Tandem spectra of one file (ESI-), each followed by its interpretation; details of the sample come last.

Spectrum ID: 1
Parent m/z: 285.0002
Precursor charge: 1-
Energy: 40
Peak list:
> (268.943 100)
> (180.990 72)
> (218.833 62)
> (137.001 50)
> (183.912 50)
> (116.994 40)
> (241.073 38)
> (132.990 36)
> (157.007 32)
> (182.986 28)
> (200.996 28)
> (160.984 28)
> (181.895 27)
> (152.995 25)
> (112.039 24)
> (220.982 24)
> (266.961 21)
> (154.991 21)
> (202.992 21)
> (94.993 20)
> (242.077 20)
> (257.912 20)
Ion formula C7H4F7O4-; adduct and structure open. This scan alone may not settle the call. Observed at 5.4 min.

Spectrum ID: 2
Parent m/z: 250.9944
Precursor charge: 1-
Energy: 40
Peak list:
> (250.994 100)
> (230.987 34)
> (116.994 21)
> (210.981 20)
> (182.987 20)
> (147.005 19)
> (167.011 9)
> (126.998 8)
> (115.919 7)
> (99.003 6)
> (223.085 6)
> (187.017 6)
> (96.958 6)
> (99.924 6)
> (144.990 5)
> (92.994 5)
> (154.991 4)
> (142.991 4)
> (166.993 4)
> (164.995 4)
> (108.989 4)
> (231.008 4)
Ion formula probably C7H2F7O2-. The spectrum may be mixed. Observed at 5.5 min.
Peak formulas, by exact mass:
- 250.994 C7H2F7O2- precursor
- 230.987 C7HF6O2-
- 166.993 C3HF6O-
- 164.995 C6HF4O-
- 154.991 C5F5-
- 142.991 C4F5-
- 116.994 C5F3-
- 108.989 C3F3O-

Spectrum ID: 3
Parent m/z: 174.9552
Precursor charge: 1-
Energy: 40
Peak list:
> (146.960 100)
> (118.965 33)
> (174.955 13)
Likely calcium adduct ion: CaC3H3O6-. Observed at 5.5 min.

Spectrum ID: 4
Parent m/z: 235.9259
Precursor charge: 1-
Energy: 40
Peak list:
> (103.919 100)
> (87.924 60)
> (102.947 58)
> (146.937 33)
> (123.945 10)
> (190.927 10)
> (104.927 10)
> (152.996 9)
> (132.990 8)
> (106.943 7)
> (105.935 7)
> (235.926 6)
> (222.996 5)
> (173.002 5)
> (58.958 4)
Reads as inorganic or metal-containing ion. Observed at 5.4 min.

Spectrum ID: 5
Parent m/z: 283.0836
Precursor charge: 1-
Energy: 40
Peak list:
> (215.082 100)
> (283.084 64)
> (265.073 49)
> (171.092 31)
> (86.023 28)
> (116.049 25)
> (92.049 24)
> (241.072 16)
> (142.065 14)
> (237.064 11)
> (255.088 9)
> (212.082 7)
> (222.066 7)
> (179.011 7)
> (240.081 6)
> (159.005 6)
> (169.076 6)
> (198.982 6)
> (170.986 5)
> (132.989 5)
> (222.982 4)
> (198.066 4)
Likely formula C14H12N4O3 ([M-H]-, ion C14H11N4O3-). The spectrum may be mixed. Observed at 5.4 min.
Peak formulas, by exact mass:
- 283.084 C14H11N4O3- precursor
- 265.073 C14H9N4O2-
- 255.088 C13H11N4O2-
- 241.072 C12H9N4O2-
- 222.066 C13H8N3O-
- 215.082 C12H11N2O2-
- 212.082 C12H10N3O-
- 198.066 C11H8N3O-
- 171.092 C11H11N2-
- 169.076 C11H9N2-
- 142.065 C10H8N-
- 116.049 C8H6N-
- 92.049 C6H6N-
- 86.023 C3H4NO2-

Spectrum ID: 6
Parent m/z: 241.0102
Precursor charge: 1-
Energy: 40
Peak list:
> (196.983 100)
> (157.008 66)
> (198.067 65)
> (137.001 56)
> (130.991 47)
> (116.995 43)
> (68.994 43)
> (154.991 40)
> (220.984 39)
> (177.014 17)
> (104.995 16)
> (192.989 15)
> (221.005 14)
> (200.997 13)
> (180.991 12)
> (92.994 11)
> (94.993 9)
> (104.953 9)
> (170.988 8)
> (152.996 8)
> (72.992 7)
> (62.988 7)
Ion formula probably C6H4F7O2-. Observed at 5.4 min.
Peak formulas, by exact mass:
- 196.983 C4F7O-
- 192.989 C5F7-
- 177.014 C5H3F6-
- 157.008 C5H2F5-
- 154.991 C5F5-
- 137.001 C5HF4-
- 116.995 C5F3-
- 104.995 C4F3-
- 92.994 C3F3-
- 68.994 CF3-
- 62.988 CFO2-

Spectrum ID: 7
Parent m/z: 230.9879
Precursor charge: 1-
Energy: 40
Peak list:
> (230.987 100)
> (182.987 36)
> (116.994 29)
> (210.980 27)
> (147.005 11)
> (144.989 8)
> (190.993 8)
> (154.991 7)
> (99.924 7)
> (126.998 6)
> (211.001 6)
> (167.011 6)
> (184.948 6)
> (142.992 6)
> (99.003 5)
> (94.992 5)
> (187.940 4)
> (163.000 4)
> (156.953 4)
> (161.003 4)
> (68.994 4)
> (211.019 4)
Ion formula probably C7HF6O2-. This scan alone may not settle the call. The spectrum may be mixed. Observed at 5.5 min.
Peak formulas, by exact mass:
- 230.987 C7HF6O2- precursor
- 210.980 C7F5O2-
- 154.991 C5F5-
- 142.992 C4F5-
- 116.994 C5F3-

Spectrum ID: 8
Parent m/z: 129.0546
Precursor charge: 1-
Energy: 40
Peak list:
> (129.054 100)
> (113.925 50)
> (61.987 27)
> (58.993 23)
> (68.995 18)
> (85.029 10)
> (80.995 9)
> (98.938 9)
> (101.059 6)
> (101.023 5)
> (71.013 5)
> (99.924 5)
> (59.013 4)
Ion formula probably C6H9O3-. This ion alone may not settle the call. Observed at 5.5 min.

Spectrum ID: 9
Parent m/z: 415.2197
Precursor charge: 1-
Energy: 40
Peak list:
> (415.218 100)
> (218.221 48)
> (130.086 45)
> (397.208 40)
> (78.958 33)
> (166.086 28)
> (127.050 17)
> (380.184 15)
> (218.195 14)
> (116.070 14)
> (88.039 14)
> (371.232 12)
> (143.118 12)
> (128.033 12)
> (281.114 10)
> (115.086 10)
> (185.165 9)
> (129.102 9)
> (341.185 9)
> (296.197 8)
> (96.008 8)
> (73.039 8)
Ion formula C18H31N4O7-; adduct and structure open. Class: Polypeptides. This scan alone may not settle the call. Observed at 5.5 min.
Peak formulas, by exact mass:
- 415.218 C18H31N4O7- precursor
- 397.208 C18H29N4O6-
- 296.197 C15H26N3O3-
- 281.114 C13H17N2O5-
- 185.165 C10H21N2O-
- 166.086 C9H12NO2-
- 143.118 C7H15N2O-
- 130.086 C6H12NO2-
- 129.102 C6H13N2O-
- 127.050 C5H7N2O2-
- 116.070 C5H10NO2-
- 115.086 C5H11N2O-
- 96.008 C4H2NO2-
- 88.039 C3H6NO2-
- 73.039 C2H5N2O-

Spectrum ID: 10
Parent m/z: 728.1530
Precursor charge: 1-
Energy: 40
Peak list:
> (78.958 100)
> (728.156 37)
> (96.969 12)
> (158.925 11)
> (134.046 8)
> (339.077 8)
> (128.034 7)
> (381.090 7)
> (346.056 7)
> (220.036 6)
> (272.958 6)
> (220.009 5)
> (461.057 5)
Tentatively 3'-dephospho-acetyl-coenzyme A, CC(=O)SCCNC(=O)CCNC(=O)C(O)C(C)(C)COP(=O)(O)OP(=O)(O)OCC1OC(n2cnc3c(N)ncnc32)C(O)C1O or a related isomer (C23H37N7O14P2S, [M-H]-). Class: Fatty Acyls. Observed at 5.4 min.
Ranked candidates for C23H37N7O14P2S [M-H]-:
- 3'-dephospho-acetyl-coenzyme A, CC(=O)SCCNC(=O)CCNC(=O)C(O)C(C)(C)COP(=O)(O)OP(=O)(O)OCC1OC(n2cnc3c(N)ncnc32)C(O)C1O, p=0.43
- not listed, p=0.57
Peak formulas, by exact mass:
- 728.156 C23H36N7O14P2S- precursor
- 128.034 C5H6NO3-
- 96.969 H2O4P-
- 78.958 O3P-

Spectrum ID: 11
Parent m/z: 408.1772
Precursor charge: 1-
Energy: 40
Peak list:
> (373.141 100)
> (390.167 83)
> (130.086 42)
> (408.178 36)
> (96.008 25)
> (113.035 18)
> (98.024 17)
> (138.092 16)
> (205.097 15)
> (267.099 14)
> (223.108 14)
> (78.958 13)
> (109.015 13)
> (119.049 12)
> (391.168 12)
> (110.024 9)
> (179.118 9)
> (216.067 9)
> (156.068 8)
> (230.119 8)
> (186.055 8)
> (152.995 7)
Ion formula C19H26N3O7-; adduct and structure open. Class: Polypeptides. This scan alone may not settle the call. Observed at 5.5 min.
Peak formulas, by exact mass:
- 408.178 C19H26N3O7- precursor
- 390.167 C19H24N3O6-
- 267.099 C12H15N2O5-
- 230.119 C14H16NO2-
- 223.108 C11H15N2O3-
- 216.067 C12H10NO3-
- 205.097 C11H13N2O2-
- 186.055 C11H8NO2-
- 179.118 C10H15N2O-
- 138.092 C8H12NO-
- 130.086 C6H12NO2-
- 119.049 C8H7O-
- 113.035 C4H5N2O2-
- 110.024 C5H4NO2-
- 109.015 C5H3NO2-•
- 98.024 C4H4NO2-
- 96.008 C4H2NO2-

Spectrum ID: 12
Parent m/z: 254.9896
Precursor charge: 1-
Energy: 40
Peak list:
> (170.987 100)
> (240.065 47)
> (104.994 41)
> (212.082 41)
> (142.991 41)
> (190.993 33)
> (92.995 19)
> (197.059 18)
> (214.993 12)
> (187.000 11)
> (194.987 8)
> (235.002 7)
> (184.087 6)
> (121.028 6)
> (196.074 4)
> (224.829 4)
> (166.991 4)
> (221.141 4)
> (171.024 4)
Ion formula probably C6H2F7O3-. The spectrum may be mixed. Observed at 5.4 min.
Peak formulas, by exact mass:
- 194.987 C4HF6O2-
- 190.993 C5HF6O-
- 166.991 C6F5-
- 142.991 C4F5-
- 104.994 C4F3-
- 92.995 C3F3-

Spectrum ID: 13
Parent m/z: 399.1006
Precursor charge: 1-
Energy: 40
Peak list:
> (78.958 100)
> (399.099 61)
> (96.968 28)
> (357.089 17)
Tentatively S-acetylphosphopantotheine, CC(=O)SCCNC(=O)CCNC(=O)C(O)C(C)(C)COP(=O)(O)O or a related isomer (C13H25N2O8PS, [M-H]-). Class: Carboxylic acids and derivatives. Observed at 5.4 min.
Ranked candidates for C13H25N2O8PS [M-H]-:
- S-acetylphosphopantotheine, CC(=O)SCCNC(=O)CCNC(=O)C(O)C(C)(C)COP(=O)(O)O, p=0.38
- not listed, p=0.62
Peak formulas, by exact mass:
- 399.099 C13H24N2O8PS- precursor
- 357.089 C11H22N2O7PS-
- 96.968 H2O4P-
- 78.958 O3P-

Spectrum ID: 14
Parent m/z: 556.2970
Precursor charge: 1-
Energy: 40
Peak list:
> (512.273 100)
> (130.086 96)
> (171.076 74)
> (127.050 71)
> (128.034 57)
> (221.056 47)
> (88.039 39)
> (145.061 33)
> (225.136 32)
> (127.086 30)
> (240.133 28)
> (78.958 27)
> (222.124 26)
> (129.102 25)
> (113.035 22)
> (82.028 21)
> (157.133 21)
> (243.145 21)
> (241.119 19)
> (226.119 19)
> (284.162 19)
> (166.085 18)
Unknown. Observed at 5.5 min.

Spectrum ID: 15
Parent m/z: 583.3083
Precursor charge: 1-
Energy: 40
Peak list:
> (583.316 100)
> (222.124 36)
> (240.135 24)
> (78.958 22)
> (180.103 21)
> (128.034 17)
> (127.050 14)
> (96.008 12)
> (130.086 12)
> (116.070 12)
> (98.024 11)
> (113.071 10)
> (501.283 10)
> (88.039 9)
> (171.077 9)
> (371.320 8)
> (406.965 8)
No annotation. Observed at 5.5 min.

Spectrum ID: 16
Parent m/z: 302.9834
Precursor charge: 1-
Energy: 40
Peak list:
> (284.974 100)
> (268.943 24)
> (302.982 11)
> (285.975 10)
Reads as inorganic or metal-containing ion. Observed at 5.5 min.

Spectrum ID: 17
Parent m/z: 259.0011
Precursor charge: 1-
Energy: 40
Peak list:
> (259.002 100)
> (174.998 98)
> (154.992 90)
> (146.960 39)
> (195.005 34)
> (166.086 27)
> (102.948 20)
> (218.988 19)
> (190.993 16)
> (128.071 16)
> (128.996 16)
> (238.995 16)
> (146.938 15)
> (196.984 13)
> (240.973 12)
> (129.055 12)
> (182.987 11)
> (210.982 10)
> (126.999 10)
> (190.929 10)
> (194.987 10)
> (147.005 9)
Ion formula probably C6H4F7O3-. The selected precursor is its M+2 isotope peak. Observed at 5.5 min.

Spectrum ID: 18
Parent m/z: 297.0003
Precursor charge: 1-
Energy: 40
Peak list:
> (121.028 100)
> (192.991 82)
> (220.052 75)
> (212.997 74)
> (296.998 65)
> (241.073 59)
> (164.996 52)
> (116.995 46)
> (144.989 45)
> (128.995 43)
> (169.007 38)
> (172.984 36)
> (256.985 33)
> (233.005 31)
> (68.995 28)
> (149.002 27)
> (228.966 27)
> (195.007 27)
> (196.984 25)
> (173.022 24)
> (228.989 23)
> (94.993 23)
Ion formula probably C8H4F7O4-. This ion alone may not settle the call. The spectrum may be mixed. Observed at 5.5 min.
Peak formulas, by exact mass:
- 296.998 C8H4F7O4- precursor
- 196.984 C4F7O-
- 172.984 C2F7O-
- 116.995 C5F3-
- 68.995 CF3-

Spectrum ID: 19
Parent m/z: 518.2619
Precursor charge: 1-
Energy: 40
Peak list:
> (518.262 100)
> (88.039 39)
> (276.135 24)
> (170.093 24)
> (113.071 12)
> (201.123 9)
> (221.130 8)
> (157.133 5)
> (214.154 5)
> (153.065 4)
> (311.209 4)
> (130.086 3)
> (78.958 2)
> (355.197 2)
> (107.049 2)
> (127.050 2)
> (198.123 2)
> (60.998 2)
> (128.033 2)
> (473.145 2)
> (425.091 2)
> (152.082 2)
No confident match or formula. Observed at 5.4 min.

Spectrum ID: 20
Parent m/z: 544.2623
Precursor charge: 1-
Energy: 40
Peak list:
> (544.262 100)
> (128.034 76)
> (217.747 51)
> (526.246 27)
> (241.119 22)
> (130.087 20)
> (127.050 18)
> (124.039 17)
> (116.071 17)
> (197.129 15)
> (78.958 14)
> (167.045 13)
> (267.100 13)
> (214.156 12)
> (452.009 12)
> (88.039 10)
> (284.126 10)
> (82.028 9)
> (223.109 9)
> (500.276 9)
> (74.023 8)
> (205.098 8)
Unassigned. Observed at 5.4 min.

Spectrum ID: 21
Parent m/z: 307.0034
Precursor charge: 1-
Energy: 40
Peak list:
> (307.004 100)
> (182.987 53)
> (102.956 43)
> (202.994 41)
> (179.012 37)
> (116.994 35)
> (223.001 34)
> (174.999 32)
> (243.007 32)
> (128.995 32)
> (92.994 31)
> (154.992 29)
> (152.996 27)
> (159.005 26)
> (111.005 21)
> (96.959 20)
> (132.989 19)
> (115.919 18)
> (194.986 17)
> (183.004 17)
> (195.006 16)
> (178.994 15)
Ion formula probably C12H4F5O4-. Observed at 5.5 min.
Peak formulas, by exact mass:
- 307.004 C12H4F5O4- precursor
- 194.986 C7F5O-
- 182.987 C6F5O-
- 132.989 C5F3O-
- 116.994 C5F3-
- 92.994 C3F3-

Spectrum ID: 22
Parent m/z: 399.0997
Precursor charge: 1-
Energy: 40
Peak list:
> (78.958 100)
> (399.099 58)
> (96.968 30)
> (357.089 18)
Tentatively S-acetylphosphopantotheine, CC(=O)SCCNC(=O)CCNC(=O)C(O)C(C)(C)COP(=O)(O)O or a related isomer (C13H25N2O8PS, [M-H]-). Class: Carboxylic acids and derivatives. Observed at 5.5 min.
Ranked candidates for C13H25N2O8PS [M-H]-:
- S-acetylphosphopantotheine, CC(=O)SCCNC(=O)CCNC(=O)C(O)C(C)(C)COP(=O)(O)O, p=0.38
- not listed, p=0.62
Peak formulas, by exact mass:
- 399.099 C13H24N2O8PS- precursor
- 357.089 C11H22N2O7PS-
- 96.968 H2O4P-
- 78.958 O3P-

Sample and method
Organism: Edwardsiella tarda
MS platform: Agilent 6470A
Sample metadata: medium: M9 minimal medium; material: Bacterial cells; time: 5 h; strain: ATCC 15947; treatment: control (no arginine); sample source: Wild-type
Project: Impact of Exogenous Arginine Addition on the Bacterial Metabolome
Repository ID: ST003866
